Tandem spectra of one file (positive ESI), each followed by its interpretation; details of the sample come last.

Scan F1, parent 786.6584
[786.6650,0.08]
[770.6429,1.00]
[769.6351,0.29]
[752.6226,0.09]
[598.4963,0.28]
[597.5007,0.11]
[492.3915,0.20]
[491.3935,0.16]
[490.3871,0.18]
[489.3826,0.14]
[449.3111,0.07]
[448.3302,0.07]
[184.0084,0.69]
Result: Ion C49H88NO6+, likely [M+NH4]+ of C49H84O6; structure open. This scan alone may not settle the call. It comes off at 25.1 min.
Annotated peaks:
- 786.6650: C49H88NO6+ precursor
- 770.6429: C49H86O6+•
- 769.6351: C49H85O6+
- 598.4963: C39H66O4+•
- 490.3871: C30H52NO4+
- 489.3826: C30H51NO4+•

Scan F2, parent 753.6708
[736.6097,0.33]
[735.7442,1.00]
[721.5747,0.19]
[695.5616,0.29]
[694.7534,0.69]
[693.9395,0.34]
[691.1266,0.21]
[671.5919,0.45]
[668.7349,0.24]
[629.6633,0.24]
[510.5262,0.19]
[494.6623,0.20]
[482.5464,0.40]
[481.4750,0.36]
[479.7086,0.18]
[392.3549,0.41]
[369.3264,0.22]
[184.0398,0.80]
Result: Best ion formula, uncertain: C45H89N2O6+. This ion alone may not settle the call. It comes off at 26.0 min.

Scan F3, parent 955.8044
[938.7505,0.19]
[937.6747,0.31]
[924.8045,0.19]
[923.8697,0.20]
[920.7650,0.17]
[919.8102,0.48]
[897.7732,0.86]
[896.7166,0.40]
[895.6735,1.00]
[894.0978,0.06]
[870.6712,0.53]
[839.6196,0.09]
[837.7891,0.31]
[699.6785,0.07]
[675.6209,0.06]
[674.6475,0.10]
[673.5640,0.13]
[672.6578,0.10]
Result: Best ion formula, uncertain: C59H107N2O7+. This ion alone may not settle the call. It comes off at 25.5 min.

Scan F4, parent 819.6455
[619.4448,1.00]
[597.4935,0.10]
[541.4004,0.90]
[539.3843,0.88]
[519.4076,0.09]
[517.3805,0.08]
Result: Composition C51H88NaO6+; not identified further. This scan alone may not settle the call. It comes off at 25.7 min.

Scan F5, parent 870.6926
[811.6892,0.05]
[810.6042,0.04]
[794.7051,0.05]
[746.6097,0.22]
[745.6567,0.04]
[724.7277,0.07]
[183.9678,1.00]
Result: Best ion formula, uncertain: C50H97NO8P+. It comes off at 24.7 min.

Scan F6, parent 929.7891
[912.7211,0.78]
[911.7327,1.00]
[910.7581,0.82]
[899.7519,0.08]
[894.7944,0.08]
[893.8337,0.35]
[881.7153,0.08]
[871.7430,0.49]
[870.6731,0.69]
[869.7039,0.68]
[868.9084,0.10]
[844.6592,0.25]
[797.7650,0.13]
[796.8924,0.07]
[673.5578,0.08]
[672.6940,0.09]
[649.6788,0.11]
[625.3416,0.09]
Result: Best ion formula, uncertain: C57H105N2O7+. This ion alone may not settle the call. It comes off at 25.5 min.

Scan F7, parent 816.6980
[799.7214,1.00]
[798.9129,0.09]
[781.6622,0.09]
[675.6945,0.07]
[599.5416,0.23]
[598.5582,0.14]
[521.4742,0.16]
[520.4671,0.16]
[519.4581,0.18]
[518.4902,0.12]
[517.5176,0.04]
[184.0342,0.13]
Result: Best ion formula, uncertain: C51H92NO6+. The selected precursor is its M+2 isotope peak. It comes off at 25.8 min.

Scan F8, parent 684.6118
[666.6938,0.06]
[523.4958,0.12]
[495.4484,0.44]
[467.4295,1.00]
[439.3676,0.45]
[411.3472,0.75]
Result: Best ion formula, uncertain: C41H82NO6+. This scan alone may not settle the call. It comes off at 25.3 min.

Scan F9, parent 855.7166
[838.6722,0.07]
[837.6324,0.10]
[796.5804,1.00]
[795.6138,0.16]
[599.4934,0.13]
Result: Best ion formula, uncertain: C53H95N2O6+. This ion alone may not settle the call. Some main peaks are unassigned, so the spectrum may be mixed. It comes off at 25.7 min.

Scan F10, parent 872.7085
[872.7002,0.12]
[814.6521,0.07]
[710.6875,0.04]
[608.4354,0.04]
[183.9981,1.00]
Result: Composition C50H99NO8P+; not identified further. This scan alone may not settle the call. Some main peaks are unassigned, so the spectrum may be mixed. It comes off at 25.1 min.

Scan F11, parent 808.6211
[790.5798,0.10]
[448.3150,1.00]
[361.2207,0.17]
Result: Composition C47H87NO7P+; not identified further. This scan alone may not settle the call. It comes off at 24.1 min.

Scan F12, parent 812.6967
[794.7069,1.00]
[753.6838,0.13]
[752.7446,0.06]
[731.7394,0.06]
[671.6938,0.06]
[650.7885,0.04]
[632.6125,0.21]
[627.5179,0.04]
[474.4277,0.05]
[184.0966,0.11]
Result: Best ion formula, uncertain: C48H94NO8+. Some main peaks are unassigned, so the spectrum may be mixed. It comes off at 24.6 min.

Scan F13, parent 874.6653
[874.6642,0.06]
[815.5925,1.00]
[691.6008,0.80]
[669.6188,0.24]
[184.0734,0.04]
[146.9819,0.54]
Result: A weak lead: PC O-42:4, C50H94NO7P, [M+Na]+. This ion alone may not settle the call. It comes off at 24.1 min.
Annotated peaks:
- 874.6642: C50H94NNaO7P+ precursor
- 815.5925: C47H85NaO7P+
- 669.6188: C45H81O3+
- 146.9819: C2H5NaO4P+

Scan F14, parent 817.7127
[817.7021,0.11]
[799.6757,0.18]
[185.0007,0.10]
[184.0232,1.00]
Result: Best ion formula, uncertain: C47H98N2O6P+. This scan alone may not settle the call. It comes off at 24.8 min.

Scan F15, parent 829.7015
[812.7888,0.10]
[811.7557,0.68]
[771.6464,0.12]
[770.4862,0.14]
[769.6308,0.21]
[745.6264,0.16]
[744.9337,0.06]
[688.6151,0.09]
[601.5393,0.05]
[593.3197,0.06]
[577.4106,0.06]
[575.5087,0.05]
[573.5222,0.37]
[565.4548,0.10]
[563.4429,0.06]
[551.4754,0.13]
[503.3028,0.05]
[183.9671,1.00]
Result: Best ion formula, uncertain: C51H93N2O6+. This ion alone may not settle the call. It comes off at 25.7 min.

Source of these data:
Organism or sample type: Homo sapiens
Instrument: LTQ Velos ETD
Material: blood plasma
Method: LC-MS/MS lipidomics positive mode
Clinical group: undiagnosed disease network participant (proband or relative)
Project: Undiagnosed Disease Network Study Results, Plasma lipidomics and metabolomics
